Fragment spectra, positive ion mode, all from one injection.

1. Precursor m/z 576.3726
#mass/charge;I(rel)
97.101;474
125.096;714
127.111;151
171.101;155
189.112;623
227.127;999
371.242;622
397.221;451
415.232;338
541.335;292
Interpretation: Neutral losses: H2O + NH3 to 541.335. Best ion formula, uncertain: C29H54NO10+. RT = 6.3 min

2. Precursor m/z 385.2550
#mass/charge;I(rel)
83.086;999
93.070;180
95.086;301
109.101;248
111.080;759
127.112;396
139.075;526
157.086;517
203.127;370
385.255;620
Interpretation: C19H38NaO6+; most likely C19H38O6 as [M+Na]+. No structure assigned. Another ion of the same compound would help confirm this. Estimated probability 0.76. RT = 6.3 min

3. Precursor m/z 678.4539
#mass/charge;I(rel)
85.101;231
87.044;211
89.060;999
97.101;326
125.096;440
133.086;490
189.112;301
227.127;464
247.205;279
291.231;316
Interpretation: Low-mass fragments fit 133.086 C6H13O3+, 97.101 C7H13+, 89.060 C4H9O2+, 87.044 C4H7O2+, 85.101 C6H13+. Often a marker: 133.086 (polyethylene glycol unit), 89.060 (polyethylene glycol unit); isomers are possible. Tentative formulas, best first: C38H64NO9+ 0.21. RT = 6.3 min

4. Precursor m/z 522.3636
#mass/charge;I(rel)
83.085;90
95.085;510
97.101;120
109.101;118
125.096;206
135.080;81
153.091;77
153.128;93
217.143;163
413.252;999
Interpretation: Best ion formula, uncertain: C26H52NO9+. Estimated probability 0.53. RT = 6.3 min

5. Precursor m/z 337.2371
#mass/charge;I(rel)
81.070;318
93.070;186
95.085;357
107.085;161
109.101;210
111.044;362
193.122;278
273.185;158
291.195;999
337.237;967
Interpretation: Neutral losses: C2H6O to 291.195. Fragment formulas: 291.195 C18H27O3+, 111.044 C6H7O2+. Composition C20H33O4+; not identified further. Estimated probability 1.00. RT = 6.3 min

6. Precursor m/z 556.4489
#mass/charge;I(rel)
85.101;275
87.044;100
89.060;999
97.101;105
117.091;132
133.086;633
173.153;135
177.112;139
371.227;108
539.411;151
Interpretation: Low-mass fragments fit 133.086 C6H13O3+, 117.091 C6H13O2+, 97.101 C7H13+, 89.060 C4H9O2+, 87.044 C4H7O2+, 85.101 C6H13+. Often a marker: 133.086 (polyethylene glycol unit), 89.060 (polyethylene glycol unit); isomers are possible. RT = 6.3 min

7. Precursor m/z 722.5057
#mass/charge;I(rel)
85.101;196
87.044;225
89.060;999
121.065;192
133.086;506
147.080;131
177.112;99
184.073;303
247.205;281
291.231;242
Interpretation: Low-mass fragments fit 133.086 C6H13O3+, 121.065 C8H9O+, 89.060 C4H9O2+, 87.044 C4H7O2+, 85.101 C6H13+. Often a marker: 133.086 (polyethylene glycol unit), 89.060 (polyethylene glycol unit); isomers are possible. RT = 6.3 min

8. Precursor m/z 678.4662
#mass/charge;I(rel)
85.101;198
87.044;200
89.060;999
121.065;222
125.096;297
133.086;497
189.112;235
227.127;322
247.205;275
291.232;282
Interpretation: Low-mass fragments fit 133.086 C6H13O3+, 121.065 C8H9O+, 89.060 C4H9O2+, 87.044 C4H7O2+, 85.101 C6H13+. Often a marker: 133.086 (polyethylene glycol unit), 89.060 (polyethylene glycol unit); isomers are possible. RT = 6.3 min

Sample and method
Study organism: Homo sapiens
Instrument: Q Exactive
Sample: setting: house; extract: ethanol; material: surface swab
Dataset: Homechem LCMS data
Keywords: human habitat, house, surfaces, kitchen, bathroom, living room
